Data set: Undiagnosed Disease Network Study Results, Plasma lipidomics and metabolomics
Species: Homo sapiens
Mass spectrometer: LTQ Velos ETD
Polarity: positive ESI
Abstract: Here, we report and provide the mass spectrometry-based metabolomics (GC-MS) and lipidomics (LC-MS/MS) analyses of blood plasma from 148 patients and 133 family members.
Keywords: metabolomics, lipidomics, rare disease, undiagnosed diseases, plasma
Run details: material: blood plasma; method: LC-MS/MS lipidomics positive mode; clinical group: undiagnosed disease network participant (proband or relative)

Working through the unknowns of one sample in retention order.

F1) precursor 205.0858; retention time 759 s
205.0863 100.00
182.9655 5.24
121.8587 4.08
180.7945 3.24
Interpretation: Tentative composition C12H13O3+.

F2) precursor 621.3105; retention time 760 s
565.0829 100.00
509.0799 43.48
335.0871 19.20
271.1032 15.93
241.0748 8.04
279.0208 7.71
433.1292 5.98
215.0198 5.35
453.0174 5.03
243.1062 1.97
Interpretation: Ion formula C33H51O7P2+; adduct and structure open. A better scan would help confirm this. Much of the strong signal is not assigned to this ion.

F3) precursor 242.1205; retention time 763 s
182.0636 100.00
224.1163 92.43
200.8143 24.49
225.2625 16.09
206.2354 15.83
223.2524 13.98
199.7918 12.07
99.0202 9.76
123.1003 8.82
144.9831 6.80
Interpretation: Tentative composition C12H20NO2S+. Much of the strong signal is not assigned to this ion.

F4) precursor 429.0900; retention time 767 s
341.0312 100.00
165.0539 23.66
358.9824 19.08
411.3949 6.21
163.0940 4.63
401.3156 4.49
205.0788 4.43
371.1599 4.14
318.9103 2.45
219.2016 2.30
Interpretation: Likely siloxane background ion. A better scan would help confirm this. Estimated probability 0.93.

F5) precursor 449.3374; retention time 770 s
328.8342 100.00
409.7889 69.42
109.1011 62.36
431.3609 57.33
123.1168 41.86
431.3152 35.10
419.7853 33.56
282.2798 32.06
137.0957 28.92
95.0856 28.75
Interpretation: Tentative composition C26H45N2O4+. A better scan would help confirm this.

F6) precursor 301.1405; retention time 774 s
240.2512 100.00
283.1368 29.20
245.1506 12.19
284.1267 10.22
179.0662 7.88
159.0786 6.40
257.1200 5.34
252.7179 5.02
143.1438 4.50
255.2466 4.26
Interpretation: Ion formula C16H22NaO4+; adduct and structure open. Another ion of the same compound would help confirm this.

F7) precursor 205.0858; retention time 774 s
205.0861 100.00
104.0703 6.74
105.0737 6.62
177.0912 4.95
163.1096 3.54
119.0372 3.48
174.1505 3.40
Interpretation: Tentative composition C12H13O3+. A better scan would help confirm this.

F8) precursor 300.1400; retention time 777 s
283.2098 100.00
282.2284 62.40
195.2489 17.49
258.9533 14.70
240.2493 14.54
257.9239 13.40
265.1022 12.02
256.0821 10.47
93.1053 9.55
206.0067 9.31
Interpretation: Losses from the precursor: H2O + NH3 to 265.1022.

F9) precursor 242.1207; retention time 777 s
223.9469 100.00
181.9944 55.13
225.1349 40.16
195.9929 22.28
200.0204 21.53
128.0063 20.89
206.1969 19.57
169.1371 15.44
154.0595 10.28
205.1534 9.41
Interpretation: Tentative composition C12H20NO2S+. A better scan would help confirm this. Much of the strong signal is not assigned to this ion.

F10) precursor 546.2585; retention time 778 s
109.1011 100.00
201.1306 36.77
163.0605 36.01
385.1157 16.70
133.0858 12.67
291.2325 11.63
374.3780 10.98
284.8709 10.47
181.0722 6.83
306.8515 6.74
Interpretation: By mass alone: 163.0605 C6H11O5+, 133.0858 C6H13O3+, 109.1011 C8H13+. Possible markers: 163.0605 (hexose oxonium).

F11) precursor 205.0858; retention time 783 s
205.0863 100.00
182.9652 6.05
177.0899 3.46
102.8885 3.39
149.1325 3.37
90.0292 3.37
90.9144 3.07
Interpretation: Tentative composition C12H13O3+. A better scan would help confirm this.

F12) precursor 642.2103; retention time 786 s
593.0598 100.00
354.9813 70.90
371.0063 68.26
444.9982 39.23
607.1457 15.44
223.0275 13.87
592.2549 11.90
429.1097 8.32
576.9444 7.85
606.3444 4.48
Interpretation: Likely siloxane background ion. A better scan would help confirm this. Estimated probability 0.93.

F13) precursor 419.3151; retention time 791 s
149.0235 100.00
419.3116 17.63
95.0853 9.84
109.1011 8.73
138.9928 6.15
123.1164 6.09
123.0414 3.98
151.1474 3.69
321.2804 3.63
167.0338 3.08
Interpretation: C26H43O4+; most likely C26H42O4 as [M+H]+. No structure assigned. Estimated probability 0.96.
Ranked candidates for C26H42O4 [M+H]+: Diisononyl phthalate, CC(C)CCCCCCOC(=O)c1ccccc1C(=O)OCCCCCCC(C)C: 0.30; 2-(16-methylheptadecoxycarbonyl)benzoic acid, CC(C)CCCCCCCCCCCCCCCOC(=O)c1ccccc1C(=O)O: 0.09; 2-octadecoxycarbonylbenzoic acid, CCCCCCCCCCCCCCCCCCOC(=O)c1ccccc1C(=O)O: 0.06; Octyl decyl phthalate, CCCCCCCCCCOC(=O)c1ccccc1C(=O)OCCCCCCCC: 0.04; 2-(2,15-dimethylhexadecan-8-yloxycarbonyl)benzoic acid, CC(C)CCCCCCC(CCCCCC(C)C)OC(=O)c1ccccc1C(=O)O: 0.04; other: 0.47

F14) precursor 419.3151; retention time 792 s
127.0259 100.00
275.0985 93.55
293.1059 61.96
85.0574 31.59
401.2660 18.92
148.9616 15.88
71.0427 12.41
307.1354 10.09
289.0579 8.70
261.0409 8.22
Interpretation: Ion formula C26H43O4+; adduct and structure open. A better scan would help confirm this. Much of the strong signal is not assigned to this ion.

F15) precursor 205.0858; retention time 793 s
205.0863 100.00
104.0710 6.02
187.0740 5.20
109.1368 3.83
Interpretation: Tentative composition C12H13O3+.
